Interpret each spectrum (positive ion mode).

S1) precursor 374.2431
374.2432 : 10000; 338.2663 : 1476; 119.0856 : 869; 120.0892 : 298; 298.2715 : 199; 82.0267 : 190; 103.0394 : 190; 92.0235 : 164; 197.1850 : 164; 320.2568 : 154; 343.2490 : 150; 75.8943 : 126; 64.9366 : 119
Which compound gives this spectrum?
Best ion formula, uncertain: C21H32N3O3+. This scan alone may not settle the call. Elutes at 3.5 min.

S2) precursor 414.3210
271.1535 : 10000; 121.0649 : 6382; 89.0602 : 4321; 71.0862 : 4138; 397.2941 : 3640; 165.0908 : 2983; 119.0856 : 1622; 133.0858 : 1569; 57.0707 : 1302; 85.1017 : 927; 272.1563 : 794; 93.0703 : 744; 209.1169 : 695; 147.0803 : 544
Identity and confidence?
Composition C23H44NO5+; not identified further. (p = 1.00). Elutes at 3.5 min.
Peak assignments: 209.1169 C12H17O3+; 165.0908 C10H13O2+; 147.0803 C10H11O+; 121.0649 C8H9O+; 119.0856 C9H11+; 93.0703 C7H9+; 85.1017 C6H13+; 71.0862 C5H11+; 57.0707 C4H9+

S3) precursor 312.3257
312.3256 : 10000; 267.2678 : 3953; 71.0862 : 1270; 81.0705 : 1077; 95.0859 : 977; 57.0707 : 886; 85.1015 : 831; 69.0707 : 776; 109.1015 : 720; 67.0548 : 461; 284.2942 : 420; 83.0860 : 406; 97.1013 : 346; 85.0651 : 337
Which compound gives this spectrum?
Composition C20H42NO+; not identified further. (p = 0.98). Elutes at 3.5 min.
Peak assignments: 312.3256 C20H42NO+ precursor; 109.1015 C8H13+; 97.1013 C7H13+; 95.0859 C7H11+; 85.1015 C6H13+; 85.0651 C5H9O+; 83.0860 C6H11+; 81.0705 C6H9+; 71.0862 C5H11+; 69.0707 C5H9+; 67.0548 C5H7+; 57.0707 C4H9+

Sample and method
Sample origin: Homo sapiens
Mass spectrometer: Q-Exactive MS
Study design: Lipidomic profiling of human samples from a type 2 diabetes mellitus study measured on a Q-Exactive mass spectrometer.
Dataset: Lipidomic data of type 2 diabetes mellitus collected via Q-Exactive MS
